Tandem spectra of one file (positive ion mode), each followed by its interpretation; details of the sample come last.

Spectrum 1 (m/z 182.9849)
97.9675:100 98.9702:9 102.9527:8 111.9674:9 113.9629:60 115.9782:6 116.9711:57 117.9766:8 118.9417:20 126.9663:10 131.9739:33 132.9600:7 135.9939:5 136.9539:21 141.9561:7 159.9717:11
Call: Reads as inorganic or metal-containing ion. (p = 0.80). Eluted at 394 s.

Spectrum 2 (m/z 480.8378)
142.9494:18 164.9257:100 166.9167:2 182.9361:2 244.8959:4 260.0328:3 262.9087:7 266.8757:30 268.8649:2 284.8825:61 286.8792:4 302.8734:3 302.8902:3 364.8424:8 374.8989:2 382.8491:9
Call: Reads as inorganic or metal-containing ion. (p = 0.80). Eluted at 20 s.

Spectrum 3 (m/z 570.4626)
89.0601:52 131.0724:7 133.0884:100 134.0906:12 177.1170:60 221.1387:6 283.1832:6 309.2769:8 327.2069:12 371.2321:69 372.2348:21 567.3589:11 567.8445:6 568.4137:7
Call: Ion formula probably C29H64NO9+. A better scan would help confirm this. (p = 0.89). Eluted at 473 s.

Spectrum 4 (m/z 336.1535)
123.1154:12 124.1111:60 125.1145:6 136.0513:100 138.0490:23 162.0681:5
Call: Fragments: 162.0681 C7H13ClNO+, 136.0513 C5H11ClNO+, 124.1111 C8H14N+, 123.1154 C9H15+. Ion formula probably C15H27ClNO5+. (p = 0.50). Eluted at 355 s.
Chance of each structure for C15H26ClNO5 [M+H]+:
15% CC1(C)CC(OC(=O)CCC(=O)O)CC(C)(C)N1OCCCl (in silico)
85% other

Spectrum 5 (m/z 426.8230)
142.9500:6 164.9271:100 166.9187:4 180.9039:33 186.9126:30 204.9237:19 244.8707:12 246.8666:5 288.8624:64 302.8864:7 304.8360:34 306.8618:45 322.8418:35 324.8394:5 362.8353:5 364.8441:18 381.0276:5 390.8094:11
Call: Reads as inorganic or metal-containing ion. (p = 0.80). Eluted at 16 s.

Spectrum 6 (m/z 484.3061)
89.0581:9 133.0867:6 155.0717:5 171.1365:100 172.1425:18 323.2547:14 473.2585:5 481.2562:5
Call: Assigned ions: 323.2547 C20H35O3+, 171.1365 C10H19O2+, 155.0717 C8H11O3+, 89.0581 C4H9O2+. [M+NH4]+ of C22H42O10, probably CCCCCCCC(=O)OCCOCCOCCOCCOCCOCCOCC(=O)O. Likely class: Carboxylic acids and derivatives. (p = 0.75). Eluted at 356 s.
Chance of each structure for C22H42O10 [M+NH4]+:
75% CCCCCCCC(=O)OCCOCCOCCOCCOCCOCCOCC(=O)O
25% other

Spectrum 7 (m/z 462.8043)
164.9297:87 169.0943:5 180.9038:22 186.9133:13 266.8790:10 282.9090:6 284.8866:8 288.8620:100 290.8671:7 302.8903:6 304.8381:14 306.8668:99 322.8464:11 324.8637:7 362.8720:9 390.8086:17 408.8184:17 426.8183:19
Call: Reads as inorganic or metal-containing ion. (p = 0.80). Eluted at 18 s.

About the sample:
Organism: Leptospira
Mass spectrometer: maXis
This injection: method: C18 RP-UHPLC, maXis Impact, positive mode; extract: 10 mL culture volume extracted; medium: minimal medium (MM)
Repository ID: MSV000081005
